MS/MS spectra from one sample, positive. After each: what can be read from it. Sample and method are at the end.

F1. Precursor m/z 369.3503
(369.3531 999) [C27H45+ precursor] (245.2310 30) (175.1481 101) [C13H19+] (147.1165 105) [C11H15+] (81.0781 52) (81.0724 34)
Assignment: Tentatively Cholesterol, CC(C)CCCC(C)C1CCC2C3CC=C4CC(O)CCC4(C)C3CCC12C or a related isomer (C27H46O, [M+H-H2O]+). This scan alone may not settle the call. (p = 0.54). RT 8.0 min.
Structure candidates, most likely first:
Cholesterol, CC(C)CCCC(C)C1CCC2C3CC=C4CC(O)CCC4(C)C3CCC12C as [M+H-H2O]+ (19%)
CC(C)=CCCC(C)C1CCC2C3CC=C4CCCCC4(C)C3CCC12C as [M+H]+ (10%)
Cholesta-3,5-diene, CC(C)CCCC(C)C1CCC2C3CC=C4C=CCCC4(C)C3CCC12C as [M+H]+ (8%)
not listed (63%)

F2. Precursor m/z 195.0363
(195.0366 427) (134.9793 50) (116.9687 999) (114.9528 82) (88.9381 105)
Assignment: Likely inorganic or metal-containing ion. (p = 0.80). RT 8.3 min.

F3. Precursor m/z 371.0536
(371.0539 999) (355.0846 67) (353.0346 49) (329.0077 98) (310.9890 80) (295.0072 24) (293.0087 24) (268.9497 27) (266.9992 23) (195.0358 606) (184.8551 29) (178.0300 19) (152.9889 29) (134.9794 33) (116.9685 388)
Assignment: Likely metal adduct ion. (p = 0.78). RT 8.1 min.

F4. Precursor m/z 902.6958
(902.6985 999) [C54H97NO7P+ precursor] (823.6766 11) [C53H92O4P+ (loss of CH5NO3)] (184.0742 105) [C5H15NO4P+]
Assignment: Tentatively the lipid PC O-46:7 (C54H96NO7P, [M+H]+). This scan alone may not settle the call. (p = 0.61). RT 8.0 min.

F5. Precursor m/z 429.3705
(429.3708 999) [C29H49O2+ precursor] (411.3545 117) (275.2072 57) (235.0650 26) (219.1418 68) (195.0406 64) (177.0894 115) (165.0909 631) [C10H13O2+] (163.1139 59) (159.1176 72) [C12H15+] (149.0998 42) (147.0665 28)
Assignment: C29H49O2+; most likely C29H48O2 as [M+H]+. No structure assigned. This scan alone may not settle the call. (p = 0.76). RT 8.0 min.
Structure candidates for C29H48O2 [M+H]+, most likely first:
Cc1c(C)c2c(c(C)c1O)CCC(C)(C=CCC(C)CCCC(C)CCCC(C)C)O2 (20%)
C=C(C)C(CCC(C)CCCC(C)C)CCC1(C)CCc2c(C)c(O)c(C)c(C)c2O1 (3%)
not listed (77%)

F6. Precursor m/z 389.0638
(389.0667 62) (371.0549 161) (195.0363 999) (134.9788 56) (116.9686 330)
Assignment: The ion at 195.0363 would be the monomer if this is a proton-bound dimer. Losses from the precursor: H2O to 371.0549. RT 8.1 min.

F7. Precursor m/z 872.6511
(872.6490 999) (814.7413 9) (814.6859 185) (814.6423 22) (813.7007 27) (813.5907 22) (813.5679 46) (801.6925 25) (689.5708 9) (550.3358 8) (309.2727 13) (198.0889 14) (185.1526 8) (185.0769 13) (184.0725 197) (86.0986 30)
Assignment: Ion formula probably C50H92NNaO7P+. This scan alone may not settle the call. RT 7.6 min.

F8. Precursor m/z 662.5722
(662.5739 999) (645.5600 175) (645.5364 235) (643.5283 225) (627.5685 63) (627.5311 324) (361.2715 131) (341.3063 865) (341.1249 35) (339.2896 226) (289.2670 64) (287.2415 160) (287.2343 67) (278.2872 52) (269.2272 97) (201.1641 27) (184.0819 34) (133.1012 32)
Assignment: Ion formula probably C41H76NO5+. Another ion of the same compound would help confirm this. RT 8.0 min.

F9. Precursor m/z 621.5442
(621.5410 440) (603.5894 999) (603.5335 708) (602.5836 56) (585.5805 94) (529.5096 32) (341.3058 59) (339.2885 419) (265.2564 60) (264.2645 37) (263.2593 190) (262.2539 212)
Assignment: Ion formula probably C39H73O5+. RT 8.1 min.

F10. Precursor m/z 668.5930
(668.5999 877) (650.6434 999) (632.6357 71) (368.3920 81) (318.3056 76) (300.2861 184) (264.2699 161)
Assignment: Ion formula C42H79NNaO3+; adduct and structure open. Another ion of the same compound would help confirm this. RT 8.2 min.

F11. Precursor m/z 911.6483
(911.6534 999) [C50H92N2O10P+ precursor] (876.7286 8) (876.6797 104) (853.6832 92) (792.5295 26) [C45H77O9P+•] (615.4155 18) [C32H60N2O7P+] (590.4522 13) [C32H65NO6P+] (556.3523 48) [C30H53O7P+•] (184.0736 143) [C5H15NO4P+] (125.0028 16)
Assignment: C50H92N2O10P+; most likely C50H88NO10P as [M+NH4]+. No structure assigned. (p = 0.72). RT 7.9 min.
Structure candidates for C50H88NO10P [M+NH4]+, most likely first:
CCCCCCCCC=CCCCCCCCCCCCC(=O)OC(COC(=O)CCCC=CCC1C=CC(=O)C1C=CC(O)CCCCC)COP(=O)([O-])OCC[N+](C)(C)C (9%)
CCCCCCCCC=CCCCCCCCCCCCC(=O)OCC(COP(=O)([O-])OCC[N+](C)(C)C)OC(=O)CCCC=CCC1C=CC(=O)C1C=CC(O)CCCCC (5%)
CCC=CCC(O)C=CC=CCCCCCCCC(=O)OC(COC(=O)CCCCCCCCCCCCc1oc(CCCCC)c(C)c1C)COP(=O)([O-])OCC[N+](C)(C)C (4%)
not listed (82%)

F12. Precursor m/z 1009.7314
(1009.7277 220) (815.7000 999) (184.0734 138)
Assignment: Ion formula probably C60H102N2O8P+. This scan alone may not settle the call. RT 8.2 min.

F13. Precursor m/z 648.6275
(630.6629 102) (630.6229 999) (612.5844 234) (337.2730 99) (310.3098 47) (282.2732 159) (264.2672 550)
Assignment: Ion formula probably C42H82NO3+. This scan alone may not settle the call. RT 7.9 min.

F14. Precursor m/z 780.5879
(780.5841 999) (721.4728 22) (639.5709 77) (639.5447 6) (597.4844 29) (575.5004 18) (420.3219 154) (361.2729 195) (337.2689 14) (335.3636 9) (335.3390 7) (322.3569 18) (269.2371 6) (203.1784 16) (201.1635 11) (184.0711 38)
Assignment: Losses from the precursor: C2H8NO4P to 639.5709. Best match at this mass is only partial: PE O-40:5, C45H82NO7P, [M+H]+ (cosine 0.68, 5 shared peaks). RT 7.8 min.

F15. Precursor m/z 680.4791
(680.4782 96) [C42H67NO4P+ precursor] (663.4527 999) [C42H64O4P+ (loss of NH3)] (607.3898 326) [C38H56O4P+ (loss of C4H11N)] (551.3276 255) [C34H48O4P+] (495.2653 225) [C30H40O4P+] (439.2026 55) [C26H32O4P+]
Assignment: Likely Tris(2,4-di-tert-butylphenyl)phosphate, CC(C)(C)c1ccc(OP(=O)(Oc2ccc(C(C)(C)C)cc2C(C)(C)C)Oc2ccc(C(C)(C)C)cc2C(C)(C)C)c(C(C)(C)C)c1 (C42H63O4P, [M+NH4]+). Class: Organic phosphoric acids and derivatives. (p = 0.73). RT 7.6 min.
Structure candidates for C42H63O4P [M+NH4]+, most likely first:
Tris(2,4-di-tert-butylphenyl)phosphate, CC(C)(C)c1ccc(OP(=O)(Oc2ccc(C(C)(C)C)cc2C(C)(C)C)Oc2ccc(C(C)(C)C)cc2C(C)(C)C)c(C(C)(C)C)c1 (73%)
tris(3,5-ditert-butylphenyl) phosphate, CC(C)(C)c1cc(OP(=O)(Oc2cc(C(C)(C)C)cc(C(C)(C)C)c2)Oc2cc(C(C)(C)C)cc(C(C)(C)C)c2)cc(C(C)(C)C)c1 (4%)
not listed (23%)

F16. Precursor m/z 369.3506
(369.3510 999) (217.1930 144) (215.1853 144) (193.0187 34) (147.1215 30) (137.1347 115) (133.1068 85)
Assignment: Ion formula probably C27H45+. This scan alone may not settle the call. RT 8.3 min.

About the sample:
Organism: Homo sapiens
This injection: method: QTOF positive mode; material: plasma
Project: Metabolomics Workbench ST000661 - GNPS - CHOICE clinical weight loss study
